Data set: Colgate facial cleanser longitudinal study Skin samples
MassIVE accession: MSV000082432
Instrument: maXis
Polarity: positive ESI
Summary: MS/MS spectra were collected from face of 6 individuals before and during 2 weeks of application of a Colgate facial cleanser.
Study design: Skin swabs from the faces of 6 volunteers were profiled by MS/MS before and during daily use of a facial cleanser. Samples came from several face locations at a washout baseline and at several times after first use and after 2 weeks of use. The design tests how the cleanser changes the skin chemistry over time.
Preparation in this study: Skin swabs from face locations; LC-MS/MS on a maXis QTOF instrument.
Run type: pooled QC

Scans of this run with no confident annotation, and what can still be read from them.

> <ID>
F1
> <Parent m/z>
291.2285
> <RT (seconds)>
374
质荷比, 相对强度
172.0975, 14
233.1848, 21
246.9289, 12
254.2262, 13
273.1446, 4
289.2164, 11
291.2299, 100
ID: The ion is C17H32NaO2+. This ion alone may not settle the call.

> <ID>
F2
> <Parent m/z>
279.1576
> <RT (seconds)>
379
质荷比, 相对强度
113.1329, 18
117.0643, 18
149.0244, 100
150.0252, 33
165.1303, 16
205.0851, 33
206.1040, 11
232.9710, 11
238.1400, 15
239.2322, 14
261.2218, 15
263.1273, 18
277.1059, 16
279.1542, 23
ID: [M+H]+ of C16H22O4; a weak lead is Dibutyl phthalate, CCCCOC(=O)c1ccccc1C(=O)OCCCC or something close to it.
Fragment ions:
m/z 113.1329 C8H17+ loss of C8H6O4
m/z 149.0244 C8H5O3+ loss of C8H18O
m/z 205.0851 C12H13O3+ loss of C4H10O
m/z 263.1273 C15H19O4+ loss of CH4
Candidates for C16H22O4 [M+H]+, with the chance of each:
Dibutyl phthalate, CCCCOC(=O)c1ccccc1C(=O)OCCCC 0.44
Butyl isobutyl phthalate, CCCCOC(=O)c1ccccc1C(=O)OCC(C)C 0.08
none of these 0.48

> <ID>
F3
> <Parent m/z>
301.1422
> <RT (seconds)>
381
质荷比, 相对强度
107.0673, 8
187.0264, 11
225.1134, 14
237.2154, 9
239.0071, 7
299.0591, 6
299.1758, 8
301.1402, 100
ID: Ion formula probably C16H22NaO4+. This scan alone may not settle the call.

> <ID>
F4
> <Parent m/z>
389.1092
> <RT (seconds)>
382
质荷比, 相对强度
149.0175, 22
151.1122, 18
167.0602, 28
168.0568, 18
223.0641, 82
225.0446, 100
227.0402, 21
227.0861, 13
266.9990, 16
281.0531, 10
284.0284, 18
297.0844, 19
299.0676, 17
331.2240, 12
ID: Ion formula probably C20H16F3N2O3+.
Fragment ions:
m/z 225.0446 C13H6FN2O+ loss of C7H10F2O2
m/z 227.0402 C13H5F2N2+ loss of C7H11FO3
m/z 299.0676 C18H10F3O+ loss of C2H6N2O2

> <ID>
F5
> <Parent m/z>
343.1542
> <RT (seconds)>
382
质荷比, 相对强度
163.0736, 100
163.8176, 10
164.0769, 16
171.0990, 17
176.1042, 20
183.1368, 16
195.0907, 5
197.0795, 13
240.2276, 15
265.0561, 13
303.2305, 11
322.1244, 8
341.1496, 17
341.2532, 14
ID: Ion formula probably C20H23O5+. Much of the strong signal is not assigned to this ion.

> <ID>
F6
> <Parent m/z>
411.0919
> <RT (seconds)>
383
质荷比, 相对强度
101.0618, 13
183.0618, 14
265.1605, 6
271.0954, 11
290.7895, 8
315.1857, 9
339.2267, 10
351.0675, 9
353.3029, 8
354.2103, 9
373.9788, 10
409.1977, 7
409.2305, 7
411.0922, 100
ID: Ion formula probably C20H15F3N2NaO3+. This ion alone may not settle the call.

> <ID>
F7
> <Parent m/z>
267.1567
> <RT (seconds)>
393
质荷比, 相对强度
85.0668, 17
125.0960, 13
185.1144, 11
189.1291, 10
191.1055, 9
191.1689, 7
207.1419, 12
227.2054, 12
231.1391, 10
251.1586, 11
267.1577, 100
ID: Ion formula probably C15H23O4+. Possibly formed in the source.

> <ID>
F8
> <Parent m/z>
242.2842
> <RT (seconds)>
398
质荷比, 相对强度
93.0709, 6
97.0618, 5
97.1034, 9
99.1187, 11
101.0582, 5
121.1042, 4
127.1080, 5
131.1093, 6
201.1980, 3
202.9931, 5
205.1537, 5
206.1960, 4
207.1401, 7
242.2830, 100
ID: Ion formula probably C16H36N+.

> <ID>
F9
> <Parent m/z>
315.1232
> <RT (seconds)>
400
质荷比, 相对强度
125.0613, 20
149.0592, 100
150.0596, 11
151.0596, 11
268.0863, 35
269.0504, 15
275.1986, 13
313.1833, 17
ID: Tentatively Diethylene glycol dibenzoate, O=C(OCCOCCOC(=O)c1ccccc1)c1ccccc1 (C18H18O5, [M+H]+). This scan alone may not settle the call.
Fragment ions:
m/z 149.0592 C9H9O2+ loss of C9H10O3
m/z 151.0596 C5H11O5+ loss of C13H8
Candidates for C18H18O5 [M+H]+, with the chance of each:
Diethylene glycol dibenzoate, O=C(OCCOCCOC(=O)c1ccccc1)c1ccccc1 0.57
none of these 0.43

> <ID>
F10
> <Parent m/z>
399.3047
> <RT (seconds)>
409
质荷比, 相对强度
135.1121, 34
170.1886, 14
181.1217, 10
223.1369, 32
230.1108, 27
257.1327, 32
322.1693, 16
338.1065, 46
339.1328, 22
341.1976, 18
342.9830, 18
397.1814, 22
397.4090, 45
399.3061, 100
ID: Ion formula probably C21H44NaO5+. This ion alone may not settle the call. Much of the strong signal is not assigned to this ion.

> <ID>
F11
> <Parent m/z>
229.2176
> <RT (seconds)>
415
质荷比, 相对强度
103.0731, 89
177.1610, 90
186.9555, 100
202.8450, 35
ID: Ion formula probably C14H29O2+. This scan alone may not settle the call. Much of the strong signal is not assigned to this ion.

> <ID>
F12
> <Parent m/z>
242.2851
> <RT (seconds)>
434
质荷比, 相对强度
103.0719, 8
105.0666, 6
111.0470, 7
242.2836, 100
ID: The ion is C16H36N+. This scan alone may not settle the call.

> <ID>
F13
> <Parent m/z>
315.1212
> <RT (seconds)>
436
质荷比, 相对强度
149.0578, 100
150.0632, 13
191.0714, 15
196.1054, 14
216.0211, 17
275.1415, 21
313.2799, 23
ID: The ion is C18H19O5+. This scan alone may not settle the call. Much of the strong signal is not assigned to this ion.

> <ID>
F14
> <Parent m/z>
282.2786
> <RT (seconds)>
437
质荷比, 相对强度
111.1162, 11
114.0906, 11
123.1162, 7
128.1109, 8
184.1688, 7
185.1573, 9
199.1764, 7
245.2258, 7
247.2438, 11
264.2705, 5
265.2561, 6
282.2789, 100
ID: The ion is C18H36NO+.

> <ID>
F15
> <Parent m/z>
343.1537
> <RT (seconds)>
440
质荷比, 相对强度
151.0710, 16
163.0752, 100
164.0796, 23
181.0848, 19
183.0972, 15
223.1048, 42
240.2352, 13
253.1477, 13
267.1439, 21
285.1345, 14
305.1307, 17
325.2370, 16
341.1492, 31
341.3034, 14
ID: Ion formula probably C20H23O5+. Much of the strong signal is not assigned to this ion.

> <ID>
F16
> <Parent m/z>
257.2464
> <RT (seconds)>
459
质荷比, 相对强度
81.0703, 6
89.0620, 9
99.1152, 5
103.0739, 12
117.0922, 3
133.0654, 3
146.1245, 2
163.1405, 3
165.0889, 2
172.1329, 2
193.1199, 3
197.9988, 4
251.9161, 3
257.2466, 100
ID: [M+H]+ of C16H32O2; a weak lead is Ethyl myristate, CCCCCCCCCCCCCC(=O)OCC or something close to it.

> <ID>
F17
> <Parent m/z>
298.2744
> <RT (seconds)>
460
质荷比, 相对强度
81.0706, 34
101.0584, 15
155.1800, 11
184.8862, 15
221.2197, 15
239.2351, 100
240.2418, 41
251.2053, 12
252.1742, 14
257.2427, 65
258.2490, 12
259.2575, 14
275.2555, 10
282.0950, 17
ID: The ion is C18H36NO2+.

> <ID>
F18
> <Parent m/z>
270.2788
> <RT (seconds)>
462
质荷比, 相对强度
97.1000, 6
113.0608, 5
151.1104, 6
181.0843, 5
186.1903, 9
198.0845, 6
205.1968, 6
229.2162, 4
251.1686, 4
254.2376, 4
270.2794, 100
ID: Ion formula probably C17H36NO+. This scan alone may not settle the call.

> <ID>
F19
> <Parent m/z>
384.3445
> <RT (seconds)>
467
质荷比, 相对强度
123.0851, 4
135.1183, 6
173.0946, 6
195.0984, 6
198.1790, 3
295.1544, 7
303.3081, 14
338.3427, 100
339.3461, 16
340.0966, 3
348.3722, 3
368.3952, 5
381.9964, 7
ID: Ion formula probably C23H46NO3+.
Fragment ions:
m/z 338.3427 C22H44NO+ loss of CH2O2

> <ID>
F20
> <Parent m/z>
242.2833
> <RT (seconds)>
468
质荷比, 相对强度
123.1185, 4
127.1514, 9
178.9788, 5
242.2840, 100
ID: Ion formula probably C16H36N+.

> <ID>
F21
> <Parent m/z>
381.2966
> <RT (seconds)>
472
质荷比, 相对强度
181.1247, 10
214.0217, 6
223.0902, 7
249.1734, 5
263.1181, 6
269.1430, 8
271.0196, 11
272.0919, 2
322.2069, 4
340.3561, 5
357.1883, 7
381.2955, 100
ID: The ion is C21H42NaO4+. This ion alone may not settle the call.

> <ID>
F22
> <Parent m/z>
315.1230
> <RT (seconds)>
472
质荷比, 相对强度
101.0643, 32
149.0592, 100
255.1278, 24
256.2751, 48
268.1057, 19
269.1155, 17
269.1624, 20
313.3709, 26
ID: Ion formula probably C18H19O5+. This scan alone may not settle the call. Much of the strong signal is not assigned to this ion.

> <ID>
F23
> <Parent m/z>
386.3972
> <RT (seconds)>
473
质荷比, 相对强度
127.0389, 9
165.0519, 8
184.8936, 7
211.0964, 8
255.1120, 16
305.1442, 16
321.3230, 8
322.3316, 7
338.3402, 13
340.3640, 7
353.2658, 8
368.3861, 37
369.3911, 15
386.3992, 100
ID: The ion is C24H52NO2+. This scan alone may not settle the call.

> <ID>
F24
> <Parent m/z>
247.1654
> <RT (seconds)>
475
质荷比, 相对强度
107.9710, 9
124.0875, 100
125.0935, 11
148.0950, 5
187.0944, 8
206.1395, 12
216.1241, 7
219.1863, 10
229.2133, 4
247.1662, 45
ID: The ion is C12H19N6+. This scan alone may not settle the call.
Fragment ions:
m/z 124.0875 C6H10N3+ loss of C6H9N3
m/z 206.1395 C10H16N5+ loss of C2H3N
m/z 216.1241 C11H14N5+ loss of CH5N
m/z 247.1662 C12H19N6+ precursor

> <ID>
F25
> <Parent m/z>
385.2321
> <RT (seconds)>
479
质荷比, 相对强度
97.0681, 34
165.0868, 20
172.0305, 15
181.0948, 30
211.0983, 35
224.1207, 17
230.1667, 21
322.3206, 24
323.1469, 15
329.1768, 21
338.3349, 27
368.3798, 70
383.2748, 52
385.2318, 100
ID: Ion formula probably C22H34NaO4+. This ion alone may not settle the call. Much of the strong signal is not assigned to this ion.

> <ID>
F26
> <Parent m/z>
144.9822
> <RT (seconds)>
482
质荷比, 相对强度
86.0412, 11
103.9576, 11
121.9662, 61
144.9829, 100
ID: Ion formula probably C5H2N2NaS+. This scan alone may not settle the call.

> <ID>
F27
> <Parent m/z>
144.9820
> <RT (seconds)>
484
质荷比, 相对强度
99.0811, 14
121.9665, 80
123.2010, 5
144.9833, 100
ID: Ion formula probably C5H2N2NaS+. This scan alone may not settle the call.

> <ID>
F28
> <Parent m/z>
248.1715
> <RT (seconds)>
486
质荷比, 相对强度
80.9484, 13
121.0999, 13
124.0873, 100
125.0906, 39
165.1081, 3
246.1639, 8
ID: Ion C12H19N6+, likely [M+H]+ of C12H18N6; structure open. What was isolated is the M+1 isotope of that ion.

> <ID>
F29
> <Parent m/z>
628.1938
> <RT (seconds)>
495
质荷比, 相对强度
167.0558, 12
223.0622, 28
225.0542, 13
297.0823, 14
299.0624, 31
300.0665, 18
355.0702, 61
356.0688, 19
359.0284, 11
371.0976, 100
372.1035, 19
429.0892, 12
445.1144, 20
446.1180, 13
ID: Reads as siloxane background ion.
